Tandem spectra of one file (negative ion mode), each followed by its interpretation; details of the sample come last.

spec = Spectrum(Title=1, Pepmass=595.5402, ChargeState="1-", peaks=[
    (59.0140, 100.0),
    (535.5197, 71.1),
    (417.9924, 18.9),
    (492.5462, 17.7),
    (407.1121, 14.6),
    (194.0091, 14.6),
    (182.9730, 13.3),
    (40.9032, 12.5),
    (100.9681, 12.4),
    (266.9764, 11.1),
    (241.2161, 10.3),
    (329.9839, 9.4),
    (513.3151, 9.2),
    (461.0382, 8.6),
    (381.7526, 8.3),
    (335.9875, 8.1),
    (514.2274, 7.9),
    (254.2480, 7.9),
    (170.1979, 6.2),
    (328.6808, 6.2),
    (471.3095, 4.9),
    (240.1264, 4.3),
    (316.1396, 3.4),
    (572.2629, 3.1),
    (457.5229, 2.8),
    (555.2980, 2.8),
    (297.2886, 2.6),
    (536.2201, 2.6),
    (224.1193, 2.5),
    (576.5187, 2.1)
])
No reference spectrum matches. Formula candidates: C36H71N2O4- (score 0.18, explains 37%). Neutral losses: C2H4O2 to 535.5197. Elutes at 602 s. CE 20.

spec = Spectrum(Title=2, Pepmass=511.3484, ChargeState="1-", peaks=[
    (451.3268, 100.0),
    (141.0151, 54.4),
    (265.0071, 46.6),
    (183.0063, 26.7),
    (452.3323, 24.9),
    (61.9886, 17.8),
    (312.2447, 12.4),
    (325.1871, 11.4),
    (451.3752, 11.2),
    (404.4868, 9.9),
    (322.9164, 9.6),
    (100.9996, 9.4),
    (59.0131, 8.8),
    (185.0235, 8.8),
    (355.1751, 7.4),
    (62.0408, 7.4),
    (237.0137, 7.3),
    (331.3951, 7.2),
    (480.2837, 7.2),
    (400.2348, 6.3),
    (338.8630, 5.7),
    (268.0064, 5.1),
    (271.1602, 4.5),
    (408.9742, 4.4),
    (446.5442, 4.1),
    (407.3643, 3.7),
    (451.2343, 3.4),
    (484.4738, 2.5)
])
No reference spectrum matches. No formula scored well. Neutral losses: C2H4O2 to 451.3268. Elutes at 604 s. CE 20.

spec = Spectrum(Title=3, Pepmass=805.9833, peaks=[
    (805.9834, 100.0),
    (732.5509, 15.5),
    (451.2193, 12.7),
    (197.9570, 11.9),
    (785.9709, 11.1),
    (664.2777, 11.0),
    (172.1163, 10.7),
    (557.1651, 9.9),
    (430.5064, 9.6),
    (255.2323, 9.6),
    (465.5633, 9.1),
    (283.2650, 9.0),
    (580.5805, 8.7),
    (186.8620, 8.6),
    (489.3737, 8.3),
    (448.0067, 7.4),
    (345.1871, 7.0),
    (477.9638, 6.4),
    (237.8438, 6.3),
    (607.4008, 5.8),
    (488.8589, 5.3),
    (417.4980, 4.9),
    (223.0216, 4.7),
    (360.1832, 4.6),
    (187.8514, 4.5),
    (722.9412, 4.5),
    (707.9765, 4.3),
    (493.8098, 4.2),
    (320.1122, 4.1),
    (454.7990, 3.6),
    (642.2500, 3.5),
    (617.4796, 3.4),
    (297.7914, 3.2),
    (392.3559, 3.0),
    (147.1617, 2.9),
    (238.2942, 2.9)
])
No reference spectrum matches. No formula scored well. Neutral losses: HF to 785.9709. Elutes at 604 s. CE 20.

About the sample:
Source given for the study: Mesocricetus auratus
Instrument: Agilent 6545 QTOF
Study design: Untargeted lipidomics of Syrian hamster brain across hibernation stages: torpor, arousal and euthermic control. The study uses iterative MS/MS to annotate brain lipids and re-identify a methylated lysophosphatidic acid that increases in torpor.
This injection: chromatography: Reversed phase; Agilent InfinityLab Poroshell 120 EC-C18 (100 x 3mm,2.7um); material: Brain
Study: Advanced Lipidomics Using UHPLC-ESI-QTOF-MS/MS Reveals Novel Lipids in Hibernating Syrian Hamsters
